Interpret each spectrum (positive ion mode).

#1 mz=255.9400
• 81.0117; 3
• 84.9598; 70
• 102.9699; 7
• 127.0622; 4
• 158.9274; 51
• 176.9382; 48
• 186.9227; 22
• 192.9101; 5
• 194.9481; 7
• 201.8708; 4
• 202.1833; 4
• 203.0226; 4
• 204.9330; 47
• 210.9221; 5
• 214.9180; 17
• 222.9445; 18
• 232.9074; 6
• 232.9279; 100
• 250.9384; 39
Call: Likely inorganic or metal-containing ion. (p = 0.80). Eluted at 378 s.

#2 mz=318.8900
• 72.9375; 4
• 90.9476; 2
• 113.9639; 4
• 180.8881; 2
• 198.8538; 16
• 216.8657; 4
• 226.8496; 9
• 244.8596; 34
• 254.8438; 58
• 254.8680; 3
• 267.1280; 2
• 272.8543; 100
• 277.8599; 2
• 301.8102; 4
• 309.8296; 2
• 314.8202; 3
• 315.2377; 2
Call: Likely inorganic or metal-containing ion. (p = 0.80). Eluted at 371 s.

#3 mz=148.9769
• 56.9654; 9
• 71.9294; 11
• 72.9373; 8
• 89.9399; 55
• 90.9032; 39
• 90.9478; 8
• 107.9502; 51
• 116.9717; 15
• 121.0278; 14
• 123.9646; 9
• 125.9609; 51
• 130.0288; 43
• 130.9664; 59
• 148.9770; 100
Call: Likely inorganic or metal-containing ion. (p = 0.80). Eluted at 376 s.

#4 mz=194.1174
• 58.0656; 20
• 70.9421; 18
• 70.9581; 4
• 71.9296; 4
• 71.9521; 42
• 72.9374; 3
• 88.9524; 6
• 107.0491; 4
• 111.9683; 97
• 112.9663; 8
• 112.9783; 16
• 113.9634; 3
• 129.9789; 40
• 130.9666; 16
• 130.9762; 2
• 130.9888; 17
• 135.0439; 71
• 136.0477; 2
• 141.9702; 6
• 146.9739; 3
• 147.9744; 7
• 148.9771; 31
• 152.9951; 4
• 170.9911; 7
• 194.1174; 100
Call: Ion C11H16NO2+, likely [M]+ of C11H16NO2; structure open. Some main peaks are unassigned, so the spectrum may be mixed. Eluted at 378 s.

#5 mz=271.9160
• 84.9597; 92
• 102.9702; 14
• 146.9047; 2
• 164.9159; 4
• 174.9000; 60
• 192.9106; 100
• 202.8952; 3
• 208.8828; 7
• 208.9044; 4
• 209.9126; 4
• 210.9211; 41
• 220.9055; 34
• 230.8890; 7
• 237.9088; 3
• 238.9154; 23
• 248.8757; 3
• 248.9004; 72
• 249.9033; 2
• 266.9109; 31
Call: Likely inorganic or metal-containing ion. (p = 0.80). Eluted at 372 s.

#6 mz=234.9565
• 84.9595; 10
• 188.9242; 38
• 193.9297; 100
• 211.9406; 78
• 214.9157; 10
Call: Likely inorganic or metal-containing ion. (p = 0.80). Eluted at 372 s.

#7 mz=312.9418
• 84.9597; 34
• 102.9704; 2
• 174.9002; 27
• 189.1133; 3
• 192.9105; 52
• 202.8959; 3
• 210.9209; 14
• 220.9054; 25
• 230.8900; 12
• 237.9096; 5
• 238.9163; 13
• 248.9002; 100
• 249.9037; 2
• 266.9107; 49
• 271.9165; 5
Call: Likely inorganic or metal-containing ion. (p = 0.80). Eluted at 373 s.

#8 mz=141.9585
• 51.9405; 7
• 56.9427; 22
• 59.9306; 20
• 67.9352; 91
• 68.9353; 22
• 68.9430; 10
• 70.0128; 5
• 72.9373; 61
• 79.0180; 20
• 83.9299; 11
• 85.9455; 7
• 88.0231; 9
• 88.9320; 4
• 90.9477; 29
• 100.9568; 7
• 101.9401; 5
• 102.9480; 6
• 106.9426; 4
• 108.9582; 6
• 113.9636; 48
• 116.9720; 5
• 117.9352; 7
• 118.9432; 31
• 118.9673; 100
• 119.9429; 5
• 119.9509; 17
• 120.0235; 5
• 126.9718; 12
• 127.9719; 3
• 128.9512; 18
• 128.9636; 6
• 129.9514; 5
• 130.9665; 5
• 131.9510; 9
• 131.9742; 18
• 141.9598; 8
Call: Likely inorganic or metal-containing ion. (p = 0.80). Eluted at 379 s.

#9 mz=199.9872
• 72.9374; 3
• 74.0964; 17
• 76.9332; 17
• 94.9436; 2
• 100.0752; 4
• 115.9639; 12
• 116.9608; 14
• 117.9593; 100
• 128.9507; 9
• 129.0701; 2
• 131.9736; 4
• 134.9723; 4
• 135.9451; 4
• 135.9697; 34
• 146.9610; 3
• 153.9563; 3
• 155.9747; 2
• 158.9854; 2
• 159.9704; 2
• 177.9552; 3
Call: Likely inorganic or metal-containing ion. (p = 0.80). Eluted at 371 s.

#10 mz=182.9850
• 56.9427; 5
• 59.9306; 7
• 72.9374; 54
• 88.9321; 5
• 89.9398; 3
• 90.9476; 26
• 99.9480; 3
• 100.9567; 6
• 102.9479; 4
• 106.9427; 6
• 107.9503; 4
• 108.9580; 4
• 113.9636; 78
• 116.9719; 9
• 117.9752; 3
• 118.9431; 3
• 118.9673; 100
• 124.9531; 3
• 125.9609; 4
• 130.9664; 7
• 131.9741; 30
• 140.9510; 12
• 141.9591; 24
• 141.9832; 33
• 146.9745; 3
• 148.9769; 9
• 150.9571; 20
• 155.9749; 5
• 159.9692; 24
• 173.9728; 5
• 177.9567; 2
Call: Likely inorganic or metal-containing ion. (p = 0.80). Eluted at 376 s.

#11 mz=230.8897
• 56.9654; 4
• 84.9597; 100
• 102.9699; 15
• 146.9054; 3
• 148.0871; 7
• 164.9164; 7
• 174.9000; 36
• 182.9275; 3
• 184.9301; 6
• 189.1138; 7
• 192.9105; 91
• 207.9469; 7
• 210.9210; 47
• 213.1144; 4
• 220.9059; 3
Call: Likely inorganic or metal-containing ion. (p = 0.80). Eluted at 375 s.

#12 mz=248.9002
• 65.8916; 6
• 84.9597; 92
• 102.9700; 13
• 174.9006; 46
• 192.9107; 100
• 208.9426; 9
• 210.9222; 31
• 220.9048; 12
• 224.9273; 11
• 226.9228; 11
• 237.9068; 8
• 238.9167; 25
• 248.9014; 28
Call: Likely inorganic or metal-containing ion. (p = 0.80). Eluted at 378 s.

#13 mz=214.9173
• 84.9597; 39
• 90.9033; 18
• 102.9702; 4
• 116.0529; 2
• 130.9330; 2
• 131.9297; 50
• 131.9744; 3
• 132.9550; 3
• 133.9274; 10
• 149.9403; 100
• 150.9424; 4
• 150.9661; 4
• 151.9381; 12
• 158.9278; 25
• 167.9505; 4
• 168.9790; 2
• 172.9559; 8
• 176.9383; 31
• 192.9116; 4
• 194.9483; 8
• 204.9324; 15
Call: Likely inorganic or metal-containing ion. (p = 0.80). Eluted at 376 s.

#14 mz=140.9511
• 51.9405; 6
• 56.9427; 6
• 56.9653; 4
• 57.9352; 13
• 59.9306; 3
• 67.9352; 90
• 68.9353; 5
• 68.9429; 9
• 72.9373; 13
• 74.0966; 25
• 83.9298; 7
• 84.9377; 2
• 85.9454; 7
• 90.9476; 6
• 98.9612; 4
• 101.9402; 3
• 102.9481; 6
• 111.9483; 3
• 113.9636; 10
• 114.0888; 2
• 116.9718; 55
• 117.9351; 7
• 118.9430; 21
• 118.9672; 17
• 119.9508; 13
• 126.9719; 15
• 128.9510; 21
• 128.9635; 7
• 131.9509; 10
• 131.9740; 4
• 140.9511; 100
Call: Likely inorganic or metal-containing ion. (p = 0.80). Eluted at 379 s.

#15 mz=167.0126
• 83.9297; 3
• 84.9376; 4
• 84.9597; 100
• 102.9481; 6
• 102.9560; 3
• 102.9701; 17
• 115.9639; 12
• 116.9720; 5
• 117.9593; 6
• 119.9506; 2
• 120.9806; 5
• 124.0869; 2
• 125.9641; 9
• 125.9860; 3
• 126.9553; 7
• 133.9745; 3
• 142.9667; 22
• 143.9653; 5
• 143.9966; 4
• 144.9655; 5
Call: Likely inorganic or metal-containing ion. (p = 0.80). Eluted at 372 s.

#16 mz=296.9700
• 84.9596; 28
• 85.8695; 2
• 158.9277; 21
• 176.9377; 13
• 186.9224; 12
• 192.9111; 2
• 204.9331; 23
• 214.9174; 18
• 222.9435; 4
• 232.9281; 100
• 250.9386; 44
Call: Likely inorganic or metal-containing ion. (p = 0.80). Eluted at 379 s.

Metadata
Instrument: Q Exactive
Method: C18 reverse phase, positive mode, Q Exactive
Run type: blank
Data set: ONR Primary - Stool
Accession: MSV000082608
